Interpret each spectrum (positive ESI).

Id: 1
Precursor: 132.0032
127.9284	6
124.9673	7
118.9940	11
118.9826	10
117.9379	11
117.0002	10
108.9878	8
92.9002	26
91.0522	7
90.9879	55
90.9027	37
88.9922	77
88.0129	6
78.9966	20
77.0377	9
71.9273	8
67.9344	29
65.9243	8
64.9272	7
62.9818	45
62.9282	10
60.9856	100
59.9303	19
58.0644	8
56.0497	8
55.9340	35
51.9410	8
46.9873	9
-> Formula: undetermined. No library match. It comes off at 27.5 min.

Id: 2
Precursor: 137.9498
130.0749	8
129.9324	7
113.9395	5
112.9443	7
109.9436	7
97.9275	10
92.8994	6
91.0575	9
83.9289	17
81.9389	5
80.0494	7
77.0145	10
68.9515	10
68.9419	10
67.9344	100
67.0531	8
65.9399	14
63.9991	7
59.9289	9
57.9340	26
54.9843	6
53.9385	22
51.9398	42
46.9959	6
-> Reads as inorganic or metal-containing ion. It comes off at 27.5 min.

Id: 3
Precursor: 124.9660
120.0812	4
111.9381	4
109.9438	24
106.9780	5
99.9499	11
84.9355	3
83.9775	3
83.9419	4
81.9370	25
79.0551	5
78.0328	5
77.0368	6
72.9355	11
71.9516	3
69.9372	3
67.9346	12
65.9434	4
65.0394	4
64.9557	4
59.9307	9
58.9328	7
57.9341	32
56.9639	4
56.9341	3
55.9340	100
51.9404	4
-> Reads as inorganic or metal-containing ion. It comes off at 27.6 min.

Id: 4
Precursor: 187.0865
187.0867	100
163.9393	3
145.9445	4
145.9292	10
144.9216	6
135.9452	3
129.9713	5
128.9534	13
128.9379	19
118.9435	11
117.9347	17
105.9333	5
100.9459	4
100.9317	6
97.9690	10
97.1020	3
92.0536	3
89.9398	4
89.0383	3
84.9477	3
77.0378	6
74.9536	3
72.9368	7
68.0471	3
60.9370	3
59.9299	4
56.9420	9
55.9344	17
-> Low-mass fragments fit 89.0383 C7H5+. Formula: undetermined. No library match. It comes off at 27.6 min.

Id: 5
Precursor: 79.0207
79.0208	53 (C2H7OS+ (precursor))
71.4872	3
65.4786	3
63.9972	100
62.9902	5 (CH3OS+)
62.0173	7
61.0102	11 (C2H5S+)
48.9731	4
46.9946	4
-> Likely Dimethyl sulfoxide, C[S+](C)[O-] (C2H6OS, [M+H]+). It comes off at 27.6 min.
Chance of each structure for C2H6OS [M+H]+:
  0.78 Dimethyl sulfoxide, C[S+](C)[O-]
  0.22 other

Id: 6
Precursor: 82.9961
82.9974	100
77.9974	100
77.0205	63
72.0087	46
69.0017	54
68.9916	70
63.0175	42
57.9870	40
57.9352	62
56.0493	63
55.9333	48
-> Reads as inorganic or metal-containing ion. This scan alone may not settle the call. It comes off at 27.6 min.

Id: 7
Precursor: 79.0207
79.0207	52 (C2H7OS+ (precursor))
76.4873	4
72.9397	2
71.9875	4
64.9675	2
63.9970	100
61.0094	4
60.9741	3
48.9732	11
47.9668	3
46.9941	16 (CH3S+)
-> Tentative composition C2H7OS+. This scan alone may not settle the call. It comes off at 27.6 min.
Chance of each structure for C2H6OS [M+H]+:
  0.15 Dimethyl sulfoxide, C[S+](C)[O-]
  0.06 2-Mercaptoethanol, OCCS
  0.04 methylsulfanyloxymethane, COSC
  0.03 C=S(C)O
  0.03 1-sulfanylethanol, CC(O)S
  0.69 other

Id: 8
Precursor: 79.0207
79.0205	29 (C2H7OS+ (precursor))
64.9759	2
63.9971	100
62.9897	7 (CH3OS+)
62.0177	4
61.0105	4
60.9853	2
48.9728	9
46.9941	11 (CH3S+)
45.9860	2
-> Tentative composition C2H7OS+. This scan alone may not settle the call. It comes off at 27.6 min.
Chance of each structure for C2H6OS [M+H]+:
  0.15 Dimethyl sulfoxide, C[S+](C)[O-]
  0.06 2-Mercaptoethanol, OCCS
  0.04 methylsulfanyloxymethane, COSC
  0.03 C=S(C)O
  0.03 1-sulfanylethanol, CC(O)S
  0.69 other

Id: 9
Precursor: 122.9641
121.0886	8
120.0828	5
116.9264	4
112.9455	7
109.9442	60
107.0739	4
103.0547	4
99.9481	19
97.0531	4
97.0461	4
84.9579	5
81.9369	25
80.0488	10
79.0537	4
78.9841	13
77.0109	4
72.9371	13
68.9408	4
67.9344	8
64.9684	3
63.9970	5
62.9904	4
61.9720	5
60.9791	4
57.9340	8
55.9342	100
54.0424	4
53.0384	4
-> Reads as inorganic or metal-containing ion. It comes off at 27.7 min.

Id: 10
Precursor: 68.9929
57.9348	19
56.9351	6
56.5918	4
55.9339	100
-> Reads as inorganic or metal-containing ion. It comes off at 27.7 min.

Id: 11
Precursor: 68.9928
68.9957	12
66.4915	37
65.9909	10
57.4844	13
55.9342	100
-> Reads as inorganic or metal-containing ion. This scan alone may not settle the call. It comes off at 27.7 min.

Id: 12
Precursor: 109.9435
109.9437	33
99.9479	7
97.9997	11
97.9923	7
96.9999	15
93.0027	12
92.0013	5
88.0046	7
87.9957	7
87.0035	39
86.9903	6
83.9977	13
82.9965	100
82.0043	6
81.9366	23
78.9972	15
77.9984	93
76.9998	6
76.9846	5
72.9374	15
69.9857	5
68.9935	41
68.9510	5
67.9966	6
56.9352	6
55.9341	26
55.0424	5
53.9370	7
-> Reads as inorganic or metal-containing ion. This scan alone may not settle the call. It comes off at 27.7 min.

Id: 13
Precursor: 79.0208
79.0206	44 (C2H7OS+ (precursor))
74.4839	3
65.4794	2
63.9973	100
62.9892	10 (CH3OS+)
62.0189	3
61.0101	11 (C2H5S+)
60.4820	2
48.9738	6 (HOS+)
47.9654	3
46.9947	5 (CH3S+)
-> Likely Dimethyl sulfoxide, C[S+](C)[O-] (C2H6OS, [M+H]+). It comes off at 27.7 min.
Chance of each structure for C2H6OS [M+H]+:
  0.78 Dimethyl sulfoxide, C[S+](C)[O-]
  0.22 other

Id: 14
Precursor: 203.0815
203.0820	63 (C11H11N2O2+ (precursor))
186.0737	15
185.0705	100 (C11H9N2O+)
160.9797	4
158.0637	4
157.0757	5 (C10H9N2+)
156.0680	8
156.0450	5 (C10H6NO+)
155.0582	5
146.0422	5
142.9922	5
132.9892	6
130.0643	10 (C9H8N+)
130.0383	4
127.9674	6
124.9641	5
117.0570	8
116.9689	4
115.0548	6 (C9H7+)
107.9486	5
105.0436	6
97.0654	6
84.9585	16
82.0298	5
77.0381	18 (C6H5+ phenyl)
72.9361	5
70.0734	4
51.9388	5
-> Likely Vasicinone, O=c1c2ccccc2nc2n1CCC2O (C11H10N2O2, [M+H]+). Class: Diazanaphthalenes. This scan alone may not settle the call. It comes off at 27.7 min.
Chance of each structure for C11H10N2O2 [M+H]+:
  0.83 Vasicinone, O=c1c2ccccc2nc2n1CCC2O
  0.17 other

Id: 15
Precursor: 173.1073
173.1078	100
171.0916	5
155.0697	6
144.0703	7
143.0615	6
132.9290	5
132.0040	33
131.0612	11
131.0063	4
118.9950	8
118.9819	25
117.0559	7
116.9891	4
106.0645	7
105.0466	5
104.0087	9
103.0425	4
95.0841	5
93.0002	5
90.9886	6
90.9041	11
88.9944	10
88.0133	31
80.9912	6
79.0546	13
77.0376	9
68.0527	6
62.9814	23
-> Tentative composition C11H13N2+. This scan alone may not settle the call. Much of the strong signal is not assigned to this ion. It comes off at 27.7 min.

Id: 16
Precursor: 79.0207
79.0209	47 (C2H7OS+ (precursor))
65.4777	3
63.9971	100
62.9898	3
62.0184	4
61.0101	12 (C2H5S+)
48.9729	4
46.9942	9 (CH3S+)
-> Likely Dimethyl sulfoxide, C[S+](C)[O-] (C2H6OS, [M+H]+). It comes off at 27.7 min.
Chance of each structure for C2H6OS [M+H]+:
  0.78 Dimethyl sulfoxide, C[S+](C)[O-]
  0.22 other

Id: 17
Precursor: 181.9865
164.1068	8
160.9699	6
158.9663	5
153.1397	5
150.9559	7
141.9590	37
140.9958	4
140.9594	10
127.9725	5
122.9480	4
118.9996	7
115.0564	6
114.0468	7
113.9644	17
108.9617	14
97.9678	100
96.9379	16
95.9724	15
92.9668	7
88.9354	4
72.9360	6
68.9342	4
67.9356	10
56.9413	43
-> Reads as inorganic or metal-containing ion. It comes off at 27.8 min.

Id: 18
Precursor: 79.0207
79.0207	47 (C2H7OS+ (precursor))
63.9971	100
62.9894	3
62.0182	7
61.0102	10 (C2H5S+)
60.4798	2
46.9944	3
-> Likely Dimethyl sulfoxide, C[S+](C)[O-] (C2H6OS, [M+H]+). It comes off at 27.8 min.
Chance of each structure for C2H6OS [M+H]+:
  0.78 Dimethyl sulfoxide, C[S+](C)[O-]
  0.22 other

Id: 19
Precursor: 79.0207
79.0205	49 (C2H7OS+ (precursor))
63.9972	100
62.9891	5 (CH3OS+)
62.0181	9
61.0105	11 (C2H5S+)
48.9736	4 (HOS+)
46.9941	6 (CH3S+)
-> Likely Dimethyl sulfoxide, C[S+](C)[O-] (C2H6OS, [M+H]+). It comes off at 27.8 min.
Chance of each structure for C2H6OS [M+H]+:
  0.78 Dimethyl sulfoxide, C[S+](C)[O-]
  0.22 other

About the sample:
Species: Pseudomonas aeruginosa
MS platform: timsTOF Pro
Preparation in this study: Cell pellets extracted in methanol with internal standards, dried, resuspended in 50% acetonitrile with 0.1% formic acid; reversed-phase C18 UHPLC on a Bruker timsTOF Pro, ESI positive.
Material: bacterial cell pellet
Medium: LB medium
Extract: methanol
Time: grown to OD600 about 2
Method: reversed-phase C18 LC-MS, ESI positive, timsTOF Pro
Strain: isolate ESP088
Project: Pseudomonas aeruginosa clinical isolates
